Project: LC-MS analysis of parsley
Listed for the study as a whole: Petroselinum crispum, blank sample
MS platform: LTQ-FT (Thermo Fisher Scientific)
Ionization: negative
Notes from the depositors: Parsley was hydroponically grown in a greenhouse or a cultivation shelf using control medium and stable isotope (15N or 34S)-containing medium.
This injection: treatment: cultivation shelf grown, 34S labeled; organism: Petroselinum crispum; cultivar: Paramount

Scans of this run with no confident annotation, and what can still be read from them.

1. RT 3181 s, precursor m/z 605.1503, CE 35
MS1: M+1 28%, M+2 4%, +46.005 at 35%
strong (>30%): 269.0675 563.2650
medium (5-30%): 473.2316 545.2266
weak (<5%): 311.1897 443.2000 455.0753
Best ion formula, uncertain: C28H29O15-. Some main peaks are unassigned, so the spectrum may be mixed.

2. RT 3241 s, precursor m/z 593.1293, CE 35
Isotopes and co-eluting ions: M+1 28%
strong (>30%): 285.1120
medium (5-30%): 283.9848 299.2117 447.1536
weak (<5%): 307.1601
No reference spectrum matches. Ranked ion formulas (unconfirmed): C22H31N2O13P2- 0.09.

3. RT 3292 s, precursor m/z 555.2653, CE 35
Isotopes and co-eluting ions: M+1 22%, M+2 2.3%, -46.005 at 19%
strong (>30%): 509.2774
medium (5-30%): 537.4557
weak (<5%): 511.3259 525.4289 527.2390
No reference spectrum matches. Ranked ion formulas (unconfirmed): C32H38F3N2OS- 0.28.

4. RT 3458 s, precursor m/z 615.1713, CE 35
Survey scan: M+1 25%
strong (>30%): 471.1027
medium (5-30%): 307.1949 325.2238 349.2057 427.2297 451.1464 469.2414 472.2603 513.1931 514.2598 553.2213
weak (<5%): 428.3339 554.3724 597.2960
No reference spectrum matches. Ranked ion formulas (unconfirmed): C22H37N2O14P2- 0.15.

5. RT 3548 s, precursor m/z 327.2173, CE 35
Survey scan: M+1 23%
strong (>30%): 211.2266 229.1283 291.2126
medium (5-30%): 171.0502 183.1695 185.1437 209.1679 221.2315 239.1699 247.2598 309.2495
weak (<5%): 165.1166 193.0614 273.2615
Best ion formula, uncertain: C18H31O5-. This scan alone may not settle the call. Some main peaks are unassigned, so the spectrum may be mixed.

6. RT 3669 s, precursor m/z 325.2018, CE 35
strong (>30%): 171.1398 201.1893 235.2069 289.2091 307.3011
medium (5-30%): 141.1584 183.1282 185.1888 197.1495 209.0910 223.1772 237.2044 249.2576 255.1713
Best ion formula, uncertain: C18H29O5-. Some main peaks are unassigned, so the spectrum may be mixed.

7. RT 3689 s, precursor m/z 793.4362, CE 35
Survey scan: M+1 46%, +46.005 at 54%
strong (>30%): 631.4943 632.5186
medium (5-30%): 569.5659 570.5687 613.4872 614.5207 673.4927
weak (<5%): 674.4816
Best ion formula, uncertain: C42H65O14-. This ion alone may not settle the call. Some main peaks are unassigned, so the spectrum may be mixed.

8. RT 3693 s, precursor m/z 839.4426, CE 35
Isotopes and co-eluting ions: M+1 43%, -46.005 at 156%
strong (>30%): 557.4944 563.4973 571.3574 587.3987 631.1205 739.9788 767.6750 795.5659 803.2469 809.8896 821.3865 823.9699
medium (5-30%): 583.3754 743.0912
Best ion formula, uncertain: C43H67O16-. Some main peaks are unassigned, so the spectrum may be mixed.

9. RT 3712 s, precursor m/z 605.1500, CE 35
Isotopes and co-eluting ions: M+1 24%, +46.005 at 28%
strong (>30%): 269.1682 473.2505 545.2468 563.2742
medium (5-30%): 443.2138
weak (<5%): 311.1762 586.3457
Best ion formula, uncertain: C28H29O15-. This scan alone may not settle the call. Some main peaks are unassigned, so the spectrum may be mixed.

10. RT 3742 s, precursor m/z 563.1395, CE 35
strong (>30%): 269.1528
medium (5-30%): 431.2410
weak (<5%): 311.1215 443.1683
Best ion formula, uncertain: C26H27O14-. This ion alone may not settle the call. The spectrum may be mixed.

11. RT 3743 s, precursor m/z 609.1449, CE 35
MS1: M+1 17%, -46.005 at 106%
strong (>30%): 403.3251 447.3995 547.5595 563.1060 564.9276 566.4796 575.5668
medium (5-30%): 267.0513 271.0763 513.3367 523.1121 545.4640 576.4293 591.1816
Best ion formula, uncertain: C27H29O16-. Some main peaks are unassigned, so the spectrum may be mixed.

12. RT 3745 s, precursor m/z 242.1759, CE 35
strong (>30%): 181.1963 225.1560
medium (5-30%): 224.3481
Best ion formula, uncertain: C13H24NO3-. This scan alone may not settle the call. Some main peaks are unassigned, so the spectrum may be mixed.

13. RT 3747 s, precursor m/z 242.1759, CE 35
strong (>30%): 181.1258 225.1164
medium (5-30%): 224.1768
Best ion formula, uncertain: C13H24NO3-. Some main peaks are unassigned, so the spectrum may be mixed.

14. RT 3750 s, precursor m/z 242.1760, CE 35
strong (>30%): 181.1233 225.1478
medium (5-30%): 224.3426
Best ion formula, uncertain: C13H24NO3-.

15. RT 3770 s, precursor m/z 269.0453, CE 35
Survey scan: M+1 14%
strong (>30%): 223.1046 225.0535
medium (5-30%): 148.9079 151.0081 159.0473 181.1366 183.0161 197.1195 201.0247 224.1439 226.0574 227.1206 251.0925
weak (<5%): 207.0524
Best ion formula, uncertain: C15H9O5-. Some main peaks are unassigned, so the spectrum may be mixed.

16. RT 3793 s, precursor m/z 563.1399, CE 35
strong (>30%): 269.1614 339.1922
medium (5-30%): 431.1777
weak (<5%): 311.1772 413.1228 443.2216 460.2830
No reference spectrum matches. Ranked ion formulas (unconfirmed): C20H28N4O13P- 0.22. The spectrum may be mixed.

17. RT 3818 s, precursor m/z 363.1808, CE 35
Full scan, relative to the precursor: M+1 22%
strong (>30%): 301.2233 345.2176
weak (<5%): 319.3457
Best ion formula, uncertain: C20H27O6-. Some main peaks are unassigned, so the spectrum may be mixed.

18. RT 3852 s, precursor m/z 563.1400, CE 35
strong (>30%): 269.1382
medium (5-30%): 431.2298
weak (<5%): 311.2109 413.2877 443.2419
Best ion formula, uncertain: C26H27O14-. This ion alone may not settle the call. The spectrum may be mixed.

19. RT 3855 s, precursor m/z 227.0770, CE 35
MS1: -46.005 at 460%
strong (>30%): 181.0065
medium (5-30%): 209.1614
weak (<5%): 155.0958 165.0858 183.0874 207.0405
Best ion formula, uncertain: C7H15O8-. Some main peaks are unassigned, so the spectrum may be mixed.

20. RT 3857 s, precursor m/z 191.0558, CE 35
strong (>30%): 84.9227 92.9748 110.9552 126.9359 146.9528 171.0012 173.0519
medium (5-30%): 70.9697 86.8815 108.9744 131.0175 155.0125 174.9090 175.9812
Best ion formula, uncertain: C7H11O6-. This scan alone may not settle the call. Some main peaks are unassigned, so the spectrum may be mixed.

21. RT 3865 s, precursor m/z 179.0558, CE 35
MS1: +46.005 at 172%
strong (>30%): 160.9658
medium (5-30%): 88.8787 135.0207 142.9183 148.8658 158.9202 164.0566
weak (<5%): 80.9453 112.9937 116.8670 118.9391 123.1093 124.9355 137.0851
Best ion formula, uncertain: C6H11O6-. This ion alone may not settle the call. Some main peaks are unassigned, so the spectrum may be mixed.

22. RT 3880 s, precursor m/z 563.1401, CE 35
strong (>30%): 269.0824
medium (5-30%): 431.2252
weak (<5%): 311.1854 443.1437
Best ion formula, uncertain: C26H27O14-. This scan alone may not settle the call. The spectrum may be mixed.
Assigned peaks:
- m/z 269.0824 C16H13O4-

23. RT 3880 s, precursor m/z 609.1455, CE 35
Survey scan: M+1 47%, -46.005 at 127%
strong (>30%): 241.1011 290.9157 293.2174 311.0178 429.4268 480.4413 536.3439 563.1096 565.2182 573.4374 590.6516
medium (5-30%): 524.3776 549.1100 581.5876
Best ion formula, uncertain: C27H29O16-. Some main peaks are unassigned, so the spectrum may be mixed.

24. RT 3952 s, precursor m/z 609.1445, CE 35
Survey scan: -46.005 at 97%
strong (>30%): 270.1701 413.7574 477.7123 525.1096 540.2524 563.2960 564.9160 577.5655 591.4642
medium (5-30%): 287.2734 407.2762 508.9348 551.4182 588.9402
Best ion formula, uncertain: C27H29O16-. Some main peaks are unassigned, so the spectrum may be mixed.

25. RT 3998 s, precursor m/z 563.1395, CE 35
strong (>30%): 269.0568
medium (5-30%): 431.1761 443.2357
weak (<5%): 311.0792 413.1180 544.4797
The ion is C26H27O14-. This scan alone may not settle the call. Some main peaks are unassigned, so the spectrum may be mixed. The spectrum may be mixed.

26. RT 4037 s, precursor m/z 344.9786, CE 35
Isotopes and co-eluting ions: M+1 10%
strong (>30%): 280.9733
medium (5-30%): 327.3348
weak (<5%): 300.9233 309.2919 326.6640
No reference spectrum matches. Ranked ion formulas (unconfirmed): C16H11BrClN2- 0.08.

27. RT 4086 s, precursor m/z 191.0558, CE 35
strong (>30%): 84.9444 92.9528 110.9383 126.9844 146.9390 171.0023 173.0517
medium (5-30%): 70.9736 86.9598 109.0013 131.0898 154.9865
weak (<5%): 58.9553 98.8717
Best ion formula, uncertain: C7H11O6-. Some main peaks are unassigned, so the spectrum may be mixed. The spectrum may be mixed.

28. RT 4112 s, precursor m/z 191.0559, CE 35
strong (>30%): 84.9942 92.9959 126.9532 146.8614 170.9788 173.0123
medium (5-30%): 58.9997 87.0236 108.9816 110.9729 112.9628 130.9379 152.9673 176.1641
Best ion formula, uncertain: C7H11O6-. Some main peaks are unassigned, so the spectrum may be mixed. The spectrum may be mixed.

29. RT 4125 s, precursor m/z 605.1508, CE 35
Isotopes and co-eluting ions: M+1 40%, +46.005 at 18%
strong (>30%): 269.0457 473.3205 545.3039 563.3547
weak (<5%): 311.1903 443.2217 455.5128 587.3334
Best ion formula, uncertain: C28H29O15-. Some main peaks are unassigned, so the spectrum may be mixed.
